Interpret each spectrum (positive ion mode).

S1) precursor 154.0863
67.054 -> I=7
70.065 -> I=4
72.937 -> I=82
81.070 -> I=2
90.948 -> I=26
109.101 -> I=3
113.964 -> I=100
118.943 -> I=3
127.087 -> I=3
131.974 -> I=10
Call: Composition C8H12NO2+; not identified further. A better scan would help confirm this. Some main peaks are unassigned, so the spectrum may be mixed. tR 1.7 min.

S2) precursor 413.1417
70.065 -> I=100 (C4H8N+)
72.081 -> I=11 (C4H10N+)
86.096 -> I=12 (C5H12N+)
110.071 -> I=21 (C5H8N3+)
116.071 -> I=10 (C5H10NO2+)
136.062 -> I=97 (C5H6N5+ protonated adenine)
156.077 -> I=10 (C6H10N3O2+)
162.041 -> I=57 (C6H4N5O+)
203.103 -> I=11 (C8H15N2O4+)
281.099 -> I=54 (C10H13N6O4+ from *n1cnc2c(NC(=O)NC(C(=O)O)C(C)O)ncnc21)
Call: [M+H]+ of C15H20N6O8, probably N6-Threonylcarbamoyladenosine, CC(O)C(NC(=O)Nc1ncnc2c1ncn2C1OC(CO)C(O)C1O)C(=O)O. Confidence 0.71. tR 2.2 min.
Ranked candidates for C15H20N6O8 [M+H]+: N6-Threonylcarbamoyladenosine, CC(O)C(NC(=O)Nc1ncnc2c1ncn2C1OC(CO)C(O)C1O)C(=O)O 71% | CC(O)C(NC(=O)Nc1ncnc2nc[nH]c12)C(=O)OC1OC(CO)C(O)C1O 3% | other 26%

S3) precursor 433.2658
70.065 -> I=49 (C4H8N+)
72.081 -> I=59 (C4H10N+)
74.060 -> I=17 (C3H8NO+)
84.044 -> I=14 (C4H6NO+)
86.096 -> I=100 (C5H12N+)
173.128 -> I=26 (C8H17N2O2+)
187.144 -> I=27 (C9H19N2O2+)
201.123 -> I=20 (C9H17N2O3+)
215.139 -> I=20 (C10H19N2O3+)
219.134 -> I=13 (C9H19N2O4+)
Call: Best ion formula, uncertain: C19H37N4O7+. This ion alone may not settle the call. Confidence 0.83. tR 2.2 min.

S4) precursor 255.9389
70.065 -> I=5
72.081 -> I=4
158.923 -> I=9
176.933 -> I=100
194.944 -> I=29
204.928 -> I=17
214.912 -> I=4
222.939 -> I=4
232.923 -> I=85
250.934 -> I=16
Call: Likely inorganic or metal-containing ion. Confidence 0.80. tR 1.6 min.

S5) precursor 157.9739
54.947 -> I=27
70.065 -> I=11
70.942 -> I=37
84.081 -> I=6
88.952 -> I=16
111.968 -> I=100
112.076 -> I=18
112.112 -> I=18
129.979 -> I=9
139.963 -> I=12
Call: Likely inorganic or metal-containing ion. Confidence 0.80. tR 1.5 min.

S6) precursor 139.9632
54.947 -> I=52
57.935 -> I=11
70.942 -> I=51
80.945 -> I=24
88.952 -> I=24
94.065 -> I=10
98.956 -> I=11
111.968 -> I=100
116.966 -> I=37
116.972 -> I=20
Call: Likely inorganic or metal-containing ion. Confidence 0.80. tR 2.0 min.

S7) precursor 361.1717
70.065 -> I=11 (C4H8N+)
72.081 -> I=25 (C4H10N+)
74.060 -> I=11 (C3H8NO+)
84.044 -> I=12 (C4H6NO+)
86.096 -> I=100 (C5H12N+)
87.055 -> I=16 (C3H7N2O+)
88.039 -> I=14 (C3H6NO2+)
230.077 -> I=25 (C8H12N3O5+)
242.150 -> I=11 (C11H20N3O3+)
315.063 -> I=13
Call: Tentatively Asn-Asp-Ile, CCC(C)C(NC(=O)C(CC(=O)O)NC(=O)C(N)CC(N)=O)C(=O)O or a related isomer (C14H24N4O7, [M+H]+). Confidence 0.51. tR 1.7 min.
Ranked candidates for C14H24N4O7 [M+H]+: Asn-Asp-Ile, CCC(C)C(NC(=O)C(CC(=O)O)NC(=O)C(N)CC(N)=O)C(=O)O 26% | Asn-Asp-Leu, CC(C)CC(NC(=O)C(CC(=O)O)NC(=O)C(N)CC(N)=O)C(=O)O 5% | other 69%

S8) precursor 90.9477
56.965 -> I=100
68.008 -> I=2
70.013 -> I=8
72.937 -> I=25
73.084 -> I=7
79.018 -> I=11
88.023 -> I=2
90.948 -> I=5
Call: Losses from the precursor: H2O to 72.937. tR 1.6 min.

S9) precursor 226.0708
70.065 -> I=17 (C4H8N+)
72.081 -> I=7
72.937 -> I=7
84.044 -> I=23 (C4H6NO+)
113.964 -> I=10
135.905 -> I=8
151.039 -> I=100 (C8H7O3+)
156.975 -> I=10
181.097 -> I=6
184.969 -> I=16
Call: Likely formula C10H11NO5 ([M+H]+, ion C10H12NO5+). Likely class: Carboxylic acids and derivatives. Confidence 0.80. tR 1.8 min.
Ranked candidates for C10H11NO5 [M+H]+: 3-Methoxy-4-hydroxyhippuric acid, COc1cc(C(=O)NCC(=O)O)ccc1O 17% | COc1ccc(C(=O)NCC(=O)O)cc1O 5% | other 78%

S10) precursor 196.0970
70.065 -> I=33 (C4H8N+)
84.081 -> I=30 (C5H10N+)
91.054 -> I=35 (C7H7+)
121.028 -> I=31 (C7H5O2+)
136.076 -> I=100 (C8H10NO+)
137.060 -> I=58 (C8H9O2+)
142.982 -> I=38
150.091 -> I=34 (C9H12NO+)
168.102 -> I=32 (C9H14NO2+)
196.094 -> I=47
Call: [M+H]+ of C10H13NO3; best candidate, uncertain: Tyrosine methyl ester, COC(=O)C(N)Cc1ccc(O)cc1. Confidence 0.70. tR 1.8 min.
Ranked candidates for C10H13NO3 [M+H]+: Tyrosine methyl ester, COC(=O)C(N)Cc1ccc(O)cc1 70% | N-Acetyldopamine, CC(=O)NCCc1ccc(O)c(O)c1 4% | other 26%

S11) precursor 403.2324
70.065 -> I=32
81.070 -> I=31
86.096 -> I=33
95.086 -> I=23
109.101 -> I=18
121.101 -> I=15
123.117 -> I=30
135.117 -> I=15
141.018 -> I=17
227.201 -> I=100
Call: Losses from the precursor: C6H8O6 to 227.201. Low-mass fragments fit 141.018 C6H5O4+, 135.117 C10H15+, 123.117 C9H15+, 121.101 C9H13+, 109.101 C8H13+, 95.086 C7H11+, 86.096 C5H12N+, 81.070 C6H9+, 70.065 C4H8N+. tR 2.5 min.

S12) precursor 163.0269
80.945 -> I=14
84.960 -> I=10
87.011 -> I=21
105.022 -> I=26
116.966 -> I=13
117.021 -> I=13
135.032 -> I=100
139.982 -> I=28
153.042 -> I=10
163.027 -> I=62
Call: Likely metal adduct ion. Confidence 0.61. tR 1.9 min.

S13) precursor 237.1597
61.011 -> I=31
72.081 -> I=81 (C4H10N+ from *CCCCN)
107.049 -> I=97 (C7H7O+ hydroxybenzyl)
120.081 -> I=100 (C8H10N+)
149.060 -> I=15 (C9H9O2+ from *C(=O)CCc1ccc(O)cc1)
152.017 -> I=11
166.086 -> I=53 (C9H12NO2+ from *NC(=O)CCc1ccc(O)cc1)
177.012 -> I=38
220.133 -> I=82 (C13H18NO2+)
237.160 -> I=67 (precursor)
Call: [M+H]+ of C13H20N2O2, probably N-(4-aminobutyl)-3-(4-hydroxyphenyl)propanimidic acid, NCCCCNC(=O)CCc1ccc(O)cc1. Confidence 0.72. tR 2.0 min.
Ranked candidates for C13H20N2O2 [M+H]+: N-(4-aminobutyl)-3-(4-hydroxyphenyl)propanimidic acid, NCCCCNC(=O)CCc1ccc(O)cc1 72% | other 28%

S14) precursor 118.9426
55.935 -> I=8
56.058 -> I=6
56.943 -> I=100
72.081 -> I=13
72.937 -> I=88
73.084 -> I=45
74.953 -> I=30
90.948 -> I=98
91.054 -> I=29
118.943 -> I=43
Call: Likely inorganic or metal-containing ion. Confidence 0.80. tR 1.3 min.

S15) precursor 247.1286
70.065 -> I=18 (C4H8N+)
72.081 -> I=20 (C4H10N+)
86.096 -> I=100 (C5H12N+)
88.039 -> I=36 (C3H6NO2+)
132.102 -> I=37 (C6H14NO2+)
141.102 -> I=14 (C7H13N2O+)
166.086 -> I=11 (C9H12NO2+)
201.123 -> I=44 (C9H17N2O3+)
212.091 -> I=13 (C10H14NO4+)
247.130 -> I=18 (precursor)
Call: Likely formula C10H18N2O5 ([M+H]+, ion C10H19N2O5+). A better scan would help confirm this. Confidence 0.93. tR 1.8 min.
Ranked candidates for C10H18N2O5 [M+H]+: Asp-Ile, CCC(C)C(NC(=O)C(N)CC(=O)O)C(=O)O 9% | aspartylleucine, CC(C)CC(NC(=O)C(N)CC(=O)O)C(=O)O 4% | other 87%

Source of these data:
Species: Mus musculus
Acquired on: Q Exactive
Study design: Small intestine tissue and luminal contents from mice infected with Trypanosoma cruzi (Chagas disease) or uninfected were profiled by untargeted LC-MS/MS. Samples were collected at 12 and 89 days post infection along intestinal positions.
Sample: time: 12 days post infection; material: small intestine contents; treatment: uninfected control; method: C8 reverse phase, positive mode, Q Exactive ddMS2
Dataset: Mice GIMap Small-Intestine Positive
Accession: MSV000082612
